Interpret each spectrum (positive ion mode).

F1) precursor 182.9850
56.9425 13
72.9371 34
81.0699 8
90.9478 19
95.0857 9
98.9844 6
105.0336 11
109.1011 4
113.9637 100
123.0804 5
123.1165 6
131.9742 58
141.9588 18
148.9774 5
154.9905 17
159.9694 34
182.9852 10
Reads as inorganic or metal-containing ion. A better scan would help confirm this. Elutes at 4.8 min.

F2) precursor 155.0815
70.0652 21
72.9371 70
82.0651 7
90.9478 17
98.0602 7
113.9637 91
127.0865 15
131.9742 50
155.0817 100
The ion is C7H11N2O2+. Some main peaks are unassigned, so the spectrum may be mixed. Elutes at 4.8 min.

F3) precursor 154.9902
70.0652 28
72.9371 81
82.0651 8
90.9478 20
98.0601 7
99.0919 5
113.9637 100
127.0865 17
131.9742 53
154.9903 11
Reads as iron adduct ion (FeC4H7N2O+). Elutes at 4.7 min.

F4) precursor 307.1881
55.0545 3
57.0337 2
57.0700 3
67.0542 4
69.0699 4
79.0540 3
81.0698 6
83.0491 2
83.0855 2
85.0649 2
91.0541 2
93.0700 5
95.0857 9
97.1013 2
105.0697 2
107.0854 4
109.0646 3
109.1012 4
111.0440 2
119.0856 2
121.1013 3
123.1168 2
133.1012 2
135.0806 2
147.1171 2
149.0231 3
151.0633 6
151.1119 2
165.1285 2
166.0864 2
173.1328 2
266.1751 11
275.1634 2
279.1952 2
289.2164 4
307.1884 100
Best ion formula, uncertain: C16H28NaO4+. Another ion of the same compound would help confirm this. Elutes at 4.7 min.
Peak assignments: 307.1884: precursor; 275.1634: C15H24NaO3+ (CH4O lost); 173.1328: C13H17+; 165.1285: C11H17O+; 151.1119: C10H15O+; 147.1171: C11H15+; 135.0806: C9H11O+; 133.1012: C10H13+; 123.1168: C9H15+; 119.0856: C9H11+; 111.0440: C6H7O2+; 109.1012: C8H13+; 109.0646: C7H9O+; 107.0854: C8H11+; 105.0697: C8H9+; 97.1013: C7H13+; 95.0857: C7H11+; 93.0700: C7H9+; 91.0541: C7H7+; 85.0649: C5H9O+; 83.0855: C6H11+; 83.0491: C5H7O+; 81.0698: C6H9+; 79.0540: C6H7+; 69.0699: C5H9+; 67.0542: C5H7+; 57.0700: C4H9+; 57.0337: C3H5O+; 55.0545: C4H7+

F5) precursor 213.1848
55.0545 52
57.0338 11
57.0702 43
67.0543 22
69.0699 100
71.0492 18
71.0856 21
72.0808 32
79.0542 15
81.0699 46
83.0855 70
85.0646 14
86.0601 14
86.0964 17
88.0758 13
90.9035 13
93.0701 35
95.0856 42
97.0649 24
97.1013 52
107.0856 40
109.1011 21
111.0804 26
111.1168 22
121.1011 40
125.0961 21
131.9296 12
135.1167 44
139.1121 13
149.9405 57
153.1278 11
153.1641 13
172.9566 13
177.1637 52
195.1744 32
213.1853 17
Losses from the precursor: H2O to 195.1744, 2 H2O to 177.1637, C2H4O2 to 153.1641. By mass alone: 153.1641 C11H21+, 153.1278 C10H17O+, 139.1121 C9H15O+, 111.1168 C8H15+, 109.1011 C8H13+, 97.1013 C7H13+, 97.0649 C6H9O+, 95.0856 C7H11+, 83.0855 C6H11+, 81.0699 C6H9+, 71.0856 C5H11+, 69.0699 C5H9+, 67.0543 C5H7+, 57.0702 C4H9+, 57.0338 C3H5O+, 55.0545 C4H7+. Formula: undetermined. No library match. Elutes at 4.7 min.

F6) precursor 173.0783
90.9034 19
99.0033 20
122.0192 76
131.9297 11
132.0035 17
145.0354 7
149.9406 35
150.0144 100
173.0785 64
Best ion formula, uncertain: C6H14NaO4+. The call may need more than this one scan. Some main peaks are unassigned, so the spectrum may be mixed. Elutes at 4.8 min.

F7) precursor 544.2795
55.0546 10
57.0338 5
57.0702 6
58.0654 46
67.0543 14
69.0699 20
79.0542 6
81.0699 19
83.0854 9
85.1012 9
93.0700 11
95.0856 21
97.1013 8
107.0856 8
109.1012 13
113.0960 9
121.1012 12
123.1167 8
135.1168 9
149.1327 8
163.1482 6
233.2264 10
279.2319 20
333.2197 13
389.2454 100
By mass alone: 163.1482 C12H19+, 149.1327 C11H17+, 135.1168 C10H15+, 123.1167 C9H15+, 109.1012 C8H13+, 107.0856 C8H11+, 97.1013 C7H13+, 95.0856 C7H11+, 93.0700 C7H9+, 85.1012 C6H13+, 83.0854 C6H11+, 81.0699 C6H9+, 79.0542 C6H7+, 69.0699 C5H9+, 67.0543 C5H7+, 58.0654 C3H8N+, 57.0702 C4H9+, 57.0338 C3H5O+, 55.0546 C4H7+. Formula: undetermined. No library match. Elutes at 4.7 min.

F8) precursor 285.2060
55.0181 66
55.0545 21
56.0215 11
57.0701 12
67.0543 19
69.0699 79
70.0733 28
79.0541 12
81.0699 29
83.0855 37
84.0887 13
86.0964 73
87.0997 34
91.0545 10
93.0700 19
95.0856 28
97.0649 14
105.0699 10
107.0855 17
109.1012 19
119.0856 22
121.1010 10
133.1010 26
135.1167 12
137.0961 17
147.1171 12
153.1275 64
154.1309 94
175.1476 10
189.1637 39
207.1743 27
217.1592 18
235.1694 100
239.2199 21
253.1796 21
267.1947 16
Losses from the precursor: H2O to 267.1947, CH4O to 253.1796. By mass alone: 135.1167 C10H15+, 109.1012 C8H13+, 107.0855 C8H11+, 95.0856 C7H11+, 93.0700 C7H9+, 86.0964 C5H12N+, 83.0855 C6H11+, 81.0699 C6H9+, 79.0541 C6H7+, 69.0699 C5H9+, 67.0543 C5H7+, 57.0701 C4H9+, 55.0545 C4H7+, 55.0181 C3H3O+. Commonly read as 86.0964 (leucine or isoleucine immonium), though other structures fit. Formula: undetermined. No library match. Elutes at 4.7 min.

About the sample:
Source given for the study: community of organisms
Acquired on: Q Exactive Plus
Preparation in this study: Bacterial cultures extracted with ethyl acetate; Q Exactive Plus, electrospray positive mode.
This injection: extract: ethyl acetate; material: bacterial culture extract from marine coral isolate; method: Q Exactive Plus, positive ESI
Title: 18 Bacterial Strains 03092020
